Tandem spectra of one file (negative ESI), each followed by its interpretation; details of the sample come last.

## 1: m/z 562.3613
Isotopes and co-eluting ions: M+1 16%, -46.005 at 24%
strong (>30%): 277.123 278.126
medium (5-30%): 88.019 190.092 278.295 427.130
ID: Best ion formula, uncertain: C28H53N2O7S-. What was isolated is the M+1 isotope of that ion. Estimated probability 0.89. Observed at 388 s. Collision energy 30.

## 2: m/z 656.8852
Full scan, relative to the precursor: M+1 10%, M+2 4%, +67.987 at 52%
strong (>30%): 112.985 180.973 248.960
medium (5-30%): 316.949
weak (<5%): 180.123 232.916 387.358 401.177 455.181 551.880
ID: Reads as inorganic or metal-containing ion. Estimated probability 0.80. Observed at 389 s. Collision energy 30.

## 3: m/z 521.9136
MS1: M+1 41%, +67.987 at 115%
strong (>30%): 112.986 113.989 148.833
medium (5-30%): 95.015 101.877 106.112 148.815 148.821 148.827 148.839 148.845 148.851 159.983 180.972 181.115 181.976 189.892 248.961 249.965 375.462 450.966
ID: Reads as inorganic or metal-containing ion. Estimated probability 0.80. Observed at 390 s. Collision energy 30.

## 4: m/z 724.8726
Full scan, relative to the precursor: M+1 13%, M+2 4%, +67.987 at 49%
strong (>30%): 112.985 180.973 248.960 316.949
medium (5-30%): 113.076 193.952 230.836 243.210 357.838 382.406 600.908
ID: Likely salt cluster ion: C11H7O18F6Na8-. Estimated probability 0.87. Observed at 391 s. Collision energy 30.

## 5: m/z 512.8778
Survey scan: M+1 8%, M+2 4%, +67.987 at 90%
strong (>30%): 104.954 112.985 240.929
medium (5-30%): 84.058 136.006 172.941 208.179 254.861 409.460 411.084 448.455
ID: Reads as inorganic or metal-containing ion. Estimated probability 0.80. Observed at 391 s. Collision energy 30.

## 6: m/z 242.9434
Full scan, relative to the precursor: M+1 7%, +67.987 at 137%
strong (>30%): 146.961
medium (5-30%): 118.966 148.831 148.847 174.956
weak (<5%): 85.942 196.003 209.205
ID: Reads as inorganic or metal-containing ion. Estimated probability 0.80. Observed at 392 s. Collision energy 30.

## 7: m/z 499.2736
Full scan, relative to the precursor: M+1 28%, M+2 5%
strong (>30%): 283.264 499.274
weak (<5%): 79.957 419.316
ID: Best ion formula, uncertain: C26H43O7S-. Estimated probability 0.51. Observed at 392 s. Collision energy 30.
Peak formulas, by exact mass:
- 499.274: C26H43O7S- precursor
- 283.264: C18H35O2-

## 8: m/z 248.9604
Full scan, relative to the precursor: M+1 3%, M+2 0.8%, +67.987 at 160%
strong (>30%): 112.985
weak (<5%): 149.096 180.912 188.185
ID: Reads as inorganic or metal-containing ion. Estimated probability 0.65. Observed at 393 s. Collision energy 30.

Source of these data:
Source: Helicoverpa armigera
Acquired on: Thermo Fusion Tribrid Orbitrap
Method: negative mode
Medium: artificial diet
Treatment: artificial diet (control)
Material: whole larvae
Time: late response (48 h)
Run details: sample source: Late
Project: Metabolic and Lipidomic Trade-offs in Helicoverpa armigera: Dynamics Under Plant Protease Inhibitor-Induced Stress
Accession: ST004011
